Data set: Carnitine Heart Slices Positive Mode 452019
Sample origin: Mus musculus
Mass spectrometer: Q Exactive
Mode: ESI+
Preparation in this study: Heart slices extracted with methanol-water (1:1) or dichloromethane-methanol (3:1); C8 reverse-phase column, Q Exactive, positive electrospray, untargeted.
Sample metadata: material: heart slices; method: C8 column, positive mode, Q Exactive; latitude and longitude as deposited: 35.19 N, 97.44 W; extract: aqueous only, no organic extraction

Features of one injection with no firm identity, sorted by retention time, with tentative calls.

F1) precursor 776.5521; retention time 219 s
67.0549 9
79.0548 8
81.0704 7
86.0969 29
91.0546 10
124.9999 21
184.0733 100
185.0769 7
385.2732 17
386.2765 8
Small ions: 91.0546 C7H7+, 86.0969 C5H12N+, 81.0704 C6H9+, 79.0548 C6H7+, 67.0549 C5H7+.

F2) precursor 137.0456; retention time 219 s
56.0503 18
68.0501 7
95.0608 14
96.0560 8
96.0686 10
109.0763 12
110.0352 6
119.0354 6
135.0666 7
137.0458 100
Likely formula C5H4N4O ([M+H]+, ion C5H5N4O+).

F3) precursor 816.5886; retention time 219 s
60.0815 6 C3H10N+
86.0969 30 C5H12N+
125.0000 22
184.0733 100
185.0768 7
Ion formula probably C46H84NNaO7P+. Likely class: Glycerophospholipids.

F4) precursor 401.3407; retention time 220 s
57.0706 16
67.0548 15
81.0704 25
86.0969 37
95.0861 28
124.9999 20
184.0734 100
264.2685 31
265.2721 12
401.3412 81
Small ions: 95.0861 C7H11+, 86.0969 C5H12N+, 81.0704 C6H9+, 67.0548 C5H7+, 57.0706 C4H9+.

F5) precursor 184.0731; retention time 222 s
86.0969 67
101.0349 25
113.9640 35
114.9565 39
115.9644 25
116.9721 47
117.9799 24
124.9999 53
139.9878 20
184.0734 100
Composition C5H15NO4P+; not identified further. Possibly formed in the source.

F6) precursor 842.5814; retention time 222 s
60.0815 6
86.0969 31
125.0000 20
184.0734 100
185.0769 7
Small ions: 86.0969 C5H12N+, 60.0815 C3H10N+.

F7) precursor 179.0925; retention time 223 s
56.0138 14 C2H2NO+
91.0547 15
95.0608 34 C5H7N2+
110.0716 15 C5H8N3+
116.9721 31
119.0493 15
136.0869 14 C7H10N3+
137.0822 100 C6H9N4+
139.9879 19
179.0930 32 C8H11N4O+ precursor
Likely formula C8H10N4O ([M+H]+, ion C8H11N4O+).

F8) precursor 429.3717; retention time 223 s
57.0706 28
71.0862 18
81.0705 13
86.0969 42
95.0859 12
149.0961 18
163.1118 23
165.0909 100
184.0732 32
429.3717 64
Small ions: 95.0859 C7H11+, 86.0969 C5H12N+, 81.0705 C6H9+, 71.0862 C5H11+, 57.0706 C4H9+.

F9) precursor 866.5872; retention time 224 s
86.0969 31 C5H12N+
125.0000 23 C2H6O4P+
184.0734 100
185.0770 5
A weak lead: PC 40:6;O2, C48H84NO10P, [M+H]+.

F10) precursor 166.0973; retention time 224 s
81.0453 11 C4H5N2+
83.0246 13 C3H3N2O+
83.0609 35 C4H7N2+
107.0607 16 C6H7N2+
120.0810 54
122.0714 24 C6H8N3+
124.0871 100 C6H10N3+
125.0823 61
148.0869 15 C8H10N3+
166.0976 27 C8H12N3O+ precursor
Likely formula C8H11N3O ([M+H]+, ion C8H12N3O+).

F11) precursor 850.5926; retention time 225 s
60.0815 6 C3H10N+
86.0969 33 C5H12N+
124.9999 23 C2H6O4P+
184.0733 100
185.0769 5
A weak lead: PC 40:6;O, C48H84NO9P, [M+H]+.

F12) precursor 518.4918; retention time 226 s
55.0550 5 C4H7+
67.0549 6 C5H7+
81.0704 7 C6H9+
82.0657 21 C5H8N+
95.0860 5 C7H11+
250.2527 8 C17H32N+
262.2527 100 C18H32N+
263.2560 18
280.2627 11
518.4928 8 C34H64NO2+ precursor
A weak lead: Cer 34:2;O2, C34H65NO3, [M+H-H2O]+.

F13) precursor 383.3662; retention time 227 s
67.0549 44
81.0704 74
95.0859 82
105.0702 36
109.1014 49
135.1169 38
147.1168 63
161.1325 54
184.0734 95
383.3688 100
Small ions: 161.1325 C12H17+, 147.1168 C11H15+, 135.1169 C10H15+, 109.1014 C8H13+, 105.0702 C8H9+, 95.0859 C7H11+, 81.0704 C6H9+, 67.0549 C5H7+.

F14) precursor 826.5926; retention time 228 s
60.0815 7 C3H10N+
71.0736 4
86.0969 36 C5H12N+
124.9999 22 C2H6O4P+
184.0733 100
185.0770 7
Likely formula C46H84NO9P ([M+H]+, ion C46H85NO9P+). Likely class: Glycerophospholipids.

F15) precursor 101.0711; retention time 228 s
56.0502 19 C3H6N+
57.0455 10 C2H5N2+
58.0295 8 C2H4NO+
59.0611 100 C2H7N2+
60.0451 11 C2H6NO+
72.0450 9 C3H6NO+
82.0657 7
87.0683 32
99.0557 23
101.0713 10 C4H9N2O+ precursor
Likely formula C4H8N2O ([M+H]+, ion C4H9N2O+).

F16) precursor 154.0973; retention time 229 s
83.0497 43 C5H7O+
88.0047 30
89.0024 36
95.0608 34 C5H7N2+
110.0716 51 C5H8N3+
111.0800 27
111.0918 26 C6H11N2+
112.0182 37
112.0873 100 C5H10N3+
136.0869 29 C7H10N3+
[M+H]+ of C7H11N3O; a weak lead is N-Acetylhistamine, CC(=O)NCCc1c[nH]cn1 or something close to it.
Structure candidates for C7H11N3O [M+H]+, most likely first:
  43% N-Acetylhistamine, CC(=O)NCCc1c[nH]cn1
  57% none of these

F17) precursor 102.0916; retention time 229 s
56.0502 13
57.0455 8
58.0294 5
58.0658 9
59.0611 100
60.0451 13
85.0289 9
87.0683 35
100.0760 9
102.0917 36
Ion formula probably C5H12NO+.

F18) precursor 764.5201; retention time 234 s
57.0706 10 C4H9+
67.0549 11 C5H7+
81.0704 10 C6H9+
86.0969 31 C5H12N+
91.0547 13 C7H7+
125.0000 20 C2H6O4P+
184.0733 100
185.0770 12
623.5026 26
624.5060 12
Ion formula probably C43H75NO8P+. Likely class: Glycerophospholipids.

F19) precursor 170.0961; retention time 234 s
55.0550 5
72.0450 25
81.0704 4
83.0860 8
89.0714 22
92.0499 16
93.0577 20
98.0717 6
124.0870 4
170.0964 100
Composition C12H12N+; not identified further.

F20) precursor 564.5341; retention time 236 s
56.0502 6 C3H6N+
67.0549 6 C5H7+
81.0704 8 C6H9+
82.0656 22 C5H8N+
184.0735 6
250.2527 6 C17H32N+
262.2526 100 C18H32N+
263.2559 18
280.2633 11 C18H34NO+
546.5238 11 C36H68NO2+
A weak lead: Cer 36:2;O2, C36H69NO3, [M+H]+.

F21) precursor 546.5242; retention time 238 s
56.0502 5 C3H6N+
67.0549 8 C5H7+
81.0704 6 C6H9+
82.0657 20 C5H8N+
250.2528 7 C17H32N+
262.2526 100 C18H32N+
263.2560 16
264.2681 6
280.2631 8 C18H34NO+
546.5245 8 C36H68NO2+ precursor
A weak lead: Cer 36:2;O2, C36H69NO3, [M+H-H2O]+.

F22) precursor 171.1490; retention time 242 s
55.0550 16 C4H7+
59.0611 17 C2H7N2+
72.0450 82 C3H6NO+
83.0860 27 C6H11+
89.0714 85 C3H9N2O+
92.0499 56 C6H6N+
93.0577 73 C6H7N+•
98.0718 24
124.0871 18
171.1491 100 C9H19N2O+ precursor
Likely formula C9H18N2O ([M+H]+, ion C9H19N2O+).
Structure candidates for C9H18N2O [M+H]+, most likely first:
  35% 3-Cyclohexyl-1,1-dimethylurea, CN(C)C(=O)NC1CCCCC1
  65% none of these

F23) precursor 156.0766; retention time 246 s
67.0549 61 C5H7+
69.0705 58 C5H9+
72.0450 57 C3H6NO+
98.0478 100
110.0715 81 C5H8N3+
112.0873 96 C5H10N3+
114.0664 84 C4H8N3O+
114.1028 60
115.9642 92
139.0742 79 C6H9N3O+•
Likely formula C6H9N3O2 ([M+H]+, ion C6H10N3O2+).

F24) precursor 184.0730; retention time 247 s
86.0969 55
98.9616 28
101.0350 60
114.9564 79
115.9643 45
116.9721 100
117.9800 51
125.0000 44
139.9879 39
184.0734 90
Composition C5H15NO4P+; not identified further. Possibly formed in the source. Much of the strong signal is not assigned to this ion.

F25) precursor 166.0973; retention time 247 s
81.0452 12 C4H5N2+
83.0245 18 C3H3N2O+
83.0609 28 C4H7N2+
107.0606 11 C6H7N2+
120.0810 19
122.0714 23 C6H8N3+
124.0871 94 C6H10N3+
125.0823 100
148.0867 12 C8H10N3+
166.0974 24 C8H12N3O+ precursor
Ion formula probably C8H12N3O+.

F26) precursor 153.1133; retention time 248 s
83.0496 47
88.0047 70
95.0607 38 C5H7N2+
110.0715 87 C5H8N3+
111.0204 77
111.0797 64
111.0916 37 C6H11N2+
112.0873 100 C5H10N3+
151.0977 36
153.1135 67 C7H13N4+ precursor
Ion formula probably C7H13N4+.

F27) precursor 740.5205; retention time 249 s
57.0706 27 C4H9+
67.0548 38 C5H7+
81.0704 42 C6H9+
86.0968 33 C5H12N+
91.0546 30 C7H7+
95.0859 39 C7H11+
184.0732 100
313.2730 29
599.5028 68 C39H67O4+
601.5181 38 C39H69O4+
Ion formula probably C41H75NO8P+. Likely class: Glycerophospholipids.

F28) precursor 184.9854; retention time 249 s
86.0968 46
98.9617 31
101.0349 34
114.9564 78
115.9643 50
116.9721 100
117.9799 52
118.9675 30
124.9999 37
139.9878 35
Reads as inorganic or metal-containing ion.

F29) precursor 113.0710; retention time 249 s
54.0346 16 C3H4N+
70.0658 16 C4H8N+
71.0609 7 C3H7N2+
83.0608 100 C4H7N2+
86.0717 5
88.0046 7
89.0024 12
95.0607 8 C5H7N2+
111.0919 14
113.0711 8 C5H9N2O+ precursor
Likely formula C5H8N2O ([M+H]+, ion C5H9N2O+).
Structure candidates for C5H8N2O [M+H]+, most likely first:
  5% 2H-pyrimidin-1-ylmethanol, OCN1C=CC=NC1
  5% 3-(2-oxoethylamino)propanenitrile, N#CCCNCC=O
  90% none of these

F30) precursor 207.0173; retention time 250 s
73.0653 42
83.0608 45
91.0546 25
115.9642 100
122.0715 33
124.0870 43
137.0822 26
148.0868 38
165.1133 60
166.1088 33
Small ions: 83.0608 C4H7N2+.
